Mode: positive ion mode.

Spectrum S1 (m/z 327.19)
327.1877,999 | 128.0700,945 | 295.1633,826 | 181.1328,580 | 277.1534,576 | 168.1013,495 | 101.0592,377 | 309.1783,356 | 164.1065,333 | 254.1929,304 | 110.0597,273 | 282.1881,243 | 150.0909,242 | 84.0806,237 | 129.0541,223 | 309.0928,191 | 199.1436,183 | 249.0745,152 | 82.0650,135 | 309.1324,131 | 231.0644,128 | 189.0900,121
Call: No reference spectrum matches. Formula: undetermined. Fragments with one fitting formula: 164.1065 C10H14NO+, 150.0909 C9H12NO+, 129.0541 C6H9O3+, 128.0700 C6H10NO2+, 110.0597 C6H8NO+, 101.0592 C5H9O2+, 84.0806 C5H10N+, 82.0650 C5H8N+. Eluted at 3.5 min.

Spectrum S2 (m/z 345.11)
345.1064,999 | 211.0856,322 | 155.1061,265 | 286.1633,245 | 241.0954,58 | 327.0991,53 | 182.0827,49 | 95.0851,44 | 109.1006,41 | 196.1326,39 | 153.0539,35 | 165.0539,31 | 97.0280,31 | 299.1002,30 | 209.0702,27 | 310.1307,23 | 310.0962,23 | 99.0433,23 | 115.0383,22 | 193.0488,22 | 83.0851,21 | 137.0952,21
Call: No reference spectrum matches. Formula: undetermined. Fragments with one fitting formula: 155.1061 C9H15O2+, 153.0539 C8H9O3+, 115.0383 C5H7O3+, 109.1006 C8H13+, 97.0280 C5H5O2+, 95.0851 C7H11+, 83.0851 C6H11+. Eluted at 3.6 min.

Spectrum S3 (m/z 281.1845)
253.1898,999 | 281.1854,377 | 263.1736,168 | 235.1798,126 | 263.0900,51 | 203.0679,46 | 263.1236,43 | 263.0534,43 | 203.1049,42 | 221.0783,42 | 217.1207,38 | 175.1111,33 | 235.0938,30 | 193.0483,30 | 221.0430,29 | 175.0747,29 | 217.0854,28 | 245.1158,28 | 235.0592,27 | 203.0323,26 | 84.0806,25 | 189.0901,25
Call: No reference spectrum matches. Formula: undetermined. Eluted at 3.6 min.

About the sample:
Source given for the study: environmental samples
Acquired on: Q Exactive
Extract: solid phase extraction (PPL), methanol
Material: soil dissolved organic matter
Setting: Amazon rain-forest soil
Method: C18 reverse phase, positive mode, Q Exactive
Project: Soil DOM
Accession: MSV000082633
